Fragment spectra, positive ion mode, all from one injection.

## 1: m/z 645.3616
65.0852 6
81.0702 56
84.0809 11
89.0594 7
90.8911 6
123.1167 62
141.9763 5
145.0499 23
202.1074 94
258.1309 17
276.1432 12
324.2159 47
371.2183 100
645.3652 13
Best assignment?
By mass alone: 123.1167 C9H15+, 89.0594 C4H9O2+, 84.0809 C5H10N+, 81.0702 C6H9+. Formula: undetermined. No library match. Observed at 4.8 min.

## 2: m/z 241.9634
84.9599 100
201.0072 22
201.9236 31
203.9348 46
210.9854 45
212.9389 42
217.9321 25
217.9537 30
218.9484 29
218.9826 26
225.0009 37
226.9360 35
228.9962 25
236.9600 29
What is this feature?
Reads as inorganic or metal-containing ion. Estimated probability 0.65. Observed at 0.3 min.

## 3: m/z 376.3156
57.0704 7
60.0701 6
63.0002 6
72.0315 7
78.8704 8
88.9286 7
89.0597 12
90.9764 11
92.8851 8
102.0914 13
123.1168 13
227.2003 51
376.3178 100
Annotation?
By mass alone: 123.1168 C9H15+, 102.0914 C5H12NO+, 89.0597 C4H9O2+, 57.0704 C4H9+. Tentative formulas, best first: C19H42N3O4+ (score 0.08, explains 58%). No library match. Observed at 7.2 min.

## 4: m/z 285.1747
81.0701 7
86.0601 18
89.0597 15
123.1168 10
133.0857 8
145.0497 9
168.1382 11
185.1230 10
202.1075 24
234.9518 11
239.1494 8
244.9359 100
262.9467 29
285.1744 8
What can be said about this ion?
By mass alone: 123.1168 C9H15+, 86.0601 C4H8NO+, 81.0701 C6H9+. Formula: undetermined. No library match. Observed at 3.0 min.

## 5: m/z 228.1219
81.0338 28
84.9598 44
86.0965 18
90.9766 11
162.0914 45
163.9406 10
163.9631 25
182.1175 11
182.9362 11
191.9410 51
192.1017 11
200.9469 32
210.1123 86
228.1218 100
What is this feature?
Ion C11H18NO4+, likely [M+H]+ of C11H17NO4; structure open. Estimated probability 0.77. Observed at 5.1 min.
Assigned peaks: 228.1218 = C11H18NO4+ (precursor); 210.1123 = C11H16NO3+; 192.1017 = C11H14NO2+; 182.1175 = C10H16NO2+; 162.0914 = C10H12NO+; 86.0965 = C5H12N+; 81.0338 = C5H5O+

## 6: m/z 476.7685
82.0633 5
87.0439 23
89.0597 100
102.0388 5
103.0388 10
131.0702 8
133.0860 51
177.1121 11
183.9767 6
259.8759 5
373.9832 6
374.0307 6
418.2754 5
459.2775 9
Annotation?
By mass alone: 133.0860 C6H13O3+, 131.0702 C6H11O3+, 103.0388 C4H7O3+, 89.0597 C4H9O2+, 87.0439 C4H7O2+. Formula: undetermined. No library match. Observed at 3.5 min.

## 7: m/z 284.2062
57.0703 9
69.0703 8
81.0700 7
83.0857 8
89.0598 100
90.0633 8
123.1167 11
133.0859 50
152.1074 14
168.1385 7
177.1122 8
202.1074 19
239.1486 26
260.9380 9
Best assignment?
Tentative composition C12H30NO6+. Estimated probability 0.82. Observed at 3.0 min.
Assigned peaks: 239.1486 = C10H23O6+; 168.1385 = C10H18NO+; 152.1074 = C9H14NO+; 133.0859 = C6H13O3+; 123.1167 = C9H15+; 89.0598 = C4H9O2+; 83.0857 = C6H11+; 81.0700 = C6H9+; 69.0703 = C5H9+; 57.0703 = C4H9+

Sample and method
Mass spectrometer: Q Exactive
Study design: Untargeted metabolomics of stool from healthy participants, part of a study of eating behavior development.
Method: C18 RP-UHPLC, Q Exactive, positive mode
Run type: blank
Project: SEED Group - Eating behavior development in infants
